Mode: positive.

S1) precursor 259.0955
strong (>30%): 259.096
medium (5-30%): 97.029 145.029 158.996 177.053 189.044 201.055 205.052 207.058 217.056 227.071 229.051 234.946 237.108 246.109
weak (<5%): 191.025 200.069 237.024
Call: Ion formula probably C15H15O4+. RT = 104 s

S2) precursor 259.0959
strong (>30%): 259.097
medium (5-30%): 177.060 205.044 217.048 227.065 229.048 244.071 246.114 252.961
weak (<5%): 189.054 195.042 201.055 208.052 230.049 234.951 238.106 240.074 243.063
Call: Composition C15H15O4+; not identified further. RT = 105 s

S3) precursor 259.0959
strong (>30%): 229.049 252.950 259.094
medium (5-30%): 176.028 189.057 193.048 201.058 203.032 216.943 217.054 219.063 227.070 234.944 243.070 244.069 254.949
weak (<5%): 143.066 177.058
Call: Ion formula probably C15H15O4+. RT = 107 s

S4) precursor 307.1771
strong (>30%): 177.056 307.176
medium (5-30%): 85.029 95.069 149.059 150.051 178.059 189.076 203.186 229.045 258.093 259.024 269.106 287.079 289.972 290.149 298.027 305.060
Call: Composition C15H23N4O3+; not identified further. A better scan would help confirm this. RT = 108 s

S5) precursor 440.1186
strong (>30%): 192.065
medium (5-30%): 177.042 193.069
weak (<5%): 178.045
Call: C19H22NO11+; most likely C19H21NO11 as [M+H]+. No structure assigned. RT = 111 s.
Assigned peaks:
  m/z 192.065 C10H10NO3+

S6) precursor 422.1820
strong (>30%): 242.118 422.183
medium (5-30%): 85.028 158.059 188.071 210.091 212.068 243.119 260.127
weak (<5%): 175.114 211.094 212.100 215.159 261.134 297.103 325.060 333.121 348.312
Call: C21H28NO8+; most likely C21H27NO8 as [M+H]+. No structure assigned. Likely class: Quinolines and derivatives. RT = 111 s.
Assigned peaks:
  m/z 85.028 C4H5O2+
  m/z 158.059 C10H8NO+
  m/z 188.071 C11H10NO2+
  m/z 210.091 C14H12NO+
  m/z 242.118 C15H16NO2+
  m/z 260.127 C15H18NO3+
  m/z 422.183 C21H28NO8+ (precursor)
Candidates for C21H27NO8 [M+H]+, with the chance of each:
  COc1c2c(nc3ccccc13)OC(C)(C)C(OC1OC(CO)C(O)C(O)C1O)C2 (in silico), p=12%
  none of these, p=88%

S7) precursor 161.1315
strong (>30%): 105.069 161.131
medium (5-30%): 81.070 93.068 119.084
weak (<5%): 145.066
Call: Ion formula probably C12H17+. A better scan would help confirm this. RT = 111 s.
Assigned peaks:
  m/z 81.070 C6H9+ (C6H8 lost)
  m/z 105.069 C8H9+ (C4H8 lost)
  m/z 119.084 C9H11+ (C3H6 lost)
  m/z 161.131 C12H17+ (precursor)

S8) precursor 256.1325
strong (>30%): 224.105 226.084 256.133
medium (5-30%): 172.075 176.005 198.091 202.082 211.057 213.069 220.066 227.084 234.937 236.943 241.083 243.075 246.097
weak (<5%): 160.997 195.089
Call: Ion formula probably C16H18NO2+. RT = 113 s.
Assigned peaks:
  m/z 172.075 C11H10NO+ (C5H8O lost)
  m/z 198.091 C13H12NO+ (C3H6O lost)
  m/z 224.105 C15H14NO+ (CH4O lost)
  m/z 226.084 C14H12NO2+ (C2H6 lost)
  m/z 256.133 C16H18NO2+ (precursor)
Candidates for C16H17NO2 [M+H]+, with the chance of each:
  Carbazomycin A, COc1c(C)c(C)c2[nH]c3ccccc3c2c1OC, p=13%
  N-Methylschinifoline, C=C(C)C=Cc1c(OC)c2ccccc2n(C)c1=O, p=3%
  none of these, p=84%

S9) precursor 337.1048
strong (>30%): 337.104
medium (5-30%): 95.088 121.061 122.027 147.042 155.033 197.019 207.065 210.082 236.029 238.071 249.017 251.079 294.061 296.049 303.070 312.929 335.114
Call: Ion formula probably C18H18NaO5+. A better scan would help confirm this. RT = 113 s

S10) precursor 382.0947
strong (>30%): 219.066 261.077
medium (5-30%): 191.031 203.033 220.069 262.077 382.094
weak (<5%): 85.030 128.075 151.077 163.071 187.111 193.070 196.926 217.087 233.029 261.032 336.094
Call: Ion formula probably C17H20NO7S+. RT = 114 s.
Assigned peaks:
  m/z 203.033 C11H7O4+
  m/z 219.066 C12H11O4+
  m/z 382.094 C17H20NO7S+ (precursor)

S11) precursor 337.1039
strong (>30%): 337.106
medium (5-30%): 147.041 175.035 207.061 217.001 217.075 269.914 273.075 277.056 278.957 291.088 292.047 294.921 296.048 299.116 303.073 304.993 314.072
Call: Ion formula probably C18H18NaO5+. A better scan would help confirm this. RT = 115 s

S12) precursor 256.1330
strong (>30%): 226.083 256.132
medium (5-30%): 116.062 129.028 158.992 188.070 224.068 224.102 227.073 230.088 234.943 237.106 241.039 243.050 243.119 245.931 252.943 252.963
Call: Ion formula probably C16H18NO2+. Some main peaks are unassigned, so the spectrum may be mixed. RT = 115 s

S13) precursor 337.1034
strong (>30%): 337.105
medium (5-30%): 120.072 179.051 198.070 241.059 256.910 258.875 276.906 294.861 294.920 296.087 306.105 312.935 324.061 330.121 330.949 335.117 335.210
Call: Ion formula probably C18H18NaO5+. A better scan would help confirm this. RT = 117 s

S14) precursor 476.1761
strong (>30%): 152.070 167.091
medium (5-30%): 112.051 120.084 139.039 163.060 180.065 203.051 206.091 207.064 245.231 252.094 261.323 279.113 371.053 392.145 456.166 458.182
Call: Ion formula probably C20H30NO12+. RT = 119 s.
Assigned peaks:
  m/z 139.039 C7H7O3+
  m/z 152.070 C8H10NO2+
  m/z 163.060 C6H11O5+
  m/z 167.091 C6H15O5+
  m/z 180.065 C9H10NO3+
  m/z 207.064 C11H11O4+

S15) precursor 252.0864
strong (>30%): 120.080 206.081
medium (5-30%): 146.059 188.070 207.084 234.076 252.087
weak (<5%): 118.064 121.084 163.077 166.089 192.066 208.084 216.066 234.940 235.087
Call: [M+H]+ of C12H13NO5, probably n-carboxyacetyl-d-phenylalanine, O=C(O)CC(=O)NC(Cc1ccccc1)C(=O)O. Likely class: Carboxylic acids and derivatives. RT = 119 s.
Assigned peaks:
  m/z 120.080 C8H10N+ phenylalanine immonium
  m/z 146.059 C9H8NO+
  m/z 188.070 C11H10NO2+ (CH2O2 + H2O lost)
  m/z 206.081 C11H12NO3+ (CH2O2 lost)
  m/z 234.076 C12H12NO4+ (H2O lost)
  m/z 252.087 C12H14NO5+ (precursor)
Candidates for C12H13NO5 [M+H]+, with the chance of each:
  n-carboxyacetyl-d-phenylalanine, O=C(O)CC(=O)NC(Cc1ccccc1)C(=O)O, p=74%
  none of these, p=26%

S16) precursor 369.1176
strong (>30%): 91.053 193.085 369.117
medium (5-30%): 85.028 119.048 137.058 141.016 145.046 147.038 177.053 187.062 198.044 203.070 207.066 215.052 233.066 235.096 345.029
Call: Ion formula probably C17H21O9+. RT = 123 s.
Assigned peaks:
  m/z 85.028 C4H5O2+
  m/z 91.053 C7H7+
  m/z 119.048 C8H7O+
  m/z 137.058 C8H9O2+
  m/z 177.053 C10H9O3+
  m/z 193.085 C11H13O3+
  m/z 203.070 C12H11O3+
  m/z 207.066 C11H11O4+
  m/z 233.066 C9H13O7+
  m/z 235.096 C13H15O4+
  m/z 369.117 C17H21O9+ (precursor)

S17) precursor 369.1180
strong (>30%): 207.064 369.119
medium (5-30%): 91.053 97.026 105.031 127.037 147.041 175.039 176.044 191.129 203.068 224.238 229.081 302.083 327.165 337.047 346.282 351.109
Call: C17H21O9+; most likely C17H20O9 as [M+H]+. No structure assigned. RT = 124 s.
Assigned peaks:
  m/z 91.053 C7H7+
  m/z 175.039 C10H7O3+
  m/z 203.068 C12H11O3+
  m/z 207.064 C11H11O4+
  m/z 351.109 C17H19O8+ (H2O lost)
  m/z 369.119 C17H21O9+ (precursor)

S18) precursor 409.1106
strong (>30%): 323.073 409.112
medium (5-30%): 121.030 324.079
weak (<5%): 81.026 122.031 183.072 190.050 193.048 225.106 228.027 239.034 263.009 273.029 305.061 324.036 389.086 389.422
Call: Ion formula probably C17H22NaO10+. A better scan would help confirm this. RT = 131 s.
Assigned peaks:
  m/z 305.061 C13H14NaO7+
  m/z 409.112 C17H22NaO10+ (precursor)

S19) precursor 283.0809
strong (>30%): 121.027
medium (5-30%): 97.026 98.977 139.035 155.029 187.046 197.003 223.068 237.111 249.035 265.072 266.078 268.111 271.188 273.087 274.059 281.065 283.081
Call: Ion formula probably C13H15O7+. RT = 132 s.
Assigned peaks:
  m/z 121.027 C7H5O2+
  m/z 265.072 C13H13O6+ (H2O lost)
  m/z 283.081 C13H15O7+ (precursor)

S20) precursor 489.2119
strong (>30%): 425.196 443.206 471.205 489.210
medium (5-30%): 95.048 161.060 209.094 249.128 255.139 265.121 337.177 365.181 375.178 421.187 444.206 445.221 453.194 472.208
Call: Ion formula probably C26H33O9+. RT = 133 s.
Assigned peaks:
  m/z 95.048 C6H7O+
  m/z 161.060 C10H9O2+
  m/z 209.094 C15H13O+
  m/z 249.128 C18H17O+
  m/z 255.139 C17H19O2+
  m/z 265.121 C18H17O2+
  m/z 337.177 C22H25O3+
  m/z 375.178 C21H27O6+
  m/z 421.187 C22H29O8+ (C4H4O lost)
  m/z 425.196 C25H29O6+ (CH2O2 + H2O lost)
  m/z 443.206 C25H31O7+ (CH2O2 lost)
  m/z 445.221 C25H33O7+ (CO2 lost)
  m/z 489.210 C26H33O9+ (precursor)

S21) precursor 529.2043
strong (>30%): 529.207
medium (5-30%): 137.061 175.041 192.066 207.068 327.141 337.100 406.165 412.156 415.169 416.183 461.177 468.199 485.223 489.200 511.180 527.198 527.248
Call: Ion formula probably C26H34NaO10+. A better scan would help confirm this. RT = 134 s

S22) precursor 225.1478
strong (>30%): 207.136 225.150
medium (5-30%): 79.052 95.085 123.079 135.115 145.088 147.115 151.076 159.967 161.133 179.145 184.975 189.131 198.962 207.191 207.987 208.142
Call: C13H21O3+; most likely C13H20O3 as [M+H]+. No structure assigned. A better scan would help confirm this. RT = 135 s.
Assigned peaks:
  m/z 95.085 C7H11+
  m/z 123.079 C8H11O+
  m/z 147.115 C11H15+ (C2H6O3 lost)
  m/z 151.076 C9H11O2+ (C4H10O lost)
  m/z 161.133 C12H17+ (CH2O2 + H2O lost)
  m/z 207.136 C13H19O2+ (H2O lost)
  m/z 225.150 C13H21O3+ (precursor)
Candidates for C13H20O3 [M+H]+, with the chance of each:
  Cadopherone D, CCC(C)C1=C2C(=O)OCC2C(C)C(C)O1, p=18%
  CC(=O)C=CC12OC1(C)CC(O)CC2(C)C, p=9%
  Cadopherone A, CCC(C)C1=C2C(=O)OC(C)C(C)C2CO1, p=9%
  none of these, p=64%

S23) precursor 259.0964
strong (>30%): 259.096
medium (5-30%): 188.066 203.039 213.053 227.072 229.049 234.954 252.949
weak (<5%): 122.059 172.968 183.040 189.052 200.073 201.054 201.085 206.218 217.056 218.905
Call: Composition C15H15O4+; not identified further. RT = 137 s

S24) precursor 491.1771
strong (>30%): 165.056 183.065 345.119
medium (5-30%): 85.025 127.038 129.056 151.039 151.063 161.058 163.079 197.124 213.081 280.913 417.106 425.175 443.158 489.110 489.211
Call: Composition C21H31O13+; not identified further. A better scan would help confirm this. RT = 137 s

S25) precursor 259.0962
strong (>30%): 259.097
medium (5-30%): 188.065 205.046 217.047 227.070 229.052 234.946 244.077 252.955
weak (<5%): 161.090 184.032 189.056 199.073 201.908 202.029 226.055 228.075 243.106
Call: Ion formula probably C15H15O4+. RT = 138 s

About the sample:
Organism or sample type: Citrus sinensis
Mass spectrometer: maXis 4G
Preparation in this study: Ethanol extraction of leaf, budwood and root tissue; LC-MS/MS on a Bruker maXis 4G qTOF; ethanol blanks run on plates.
Sample metadata: material: Roots; strain: Valencia scion; genotype: rootstock Swingle; extract: ethanol; setting: orchard grove; disease rating: 3.5
Title: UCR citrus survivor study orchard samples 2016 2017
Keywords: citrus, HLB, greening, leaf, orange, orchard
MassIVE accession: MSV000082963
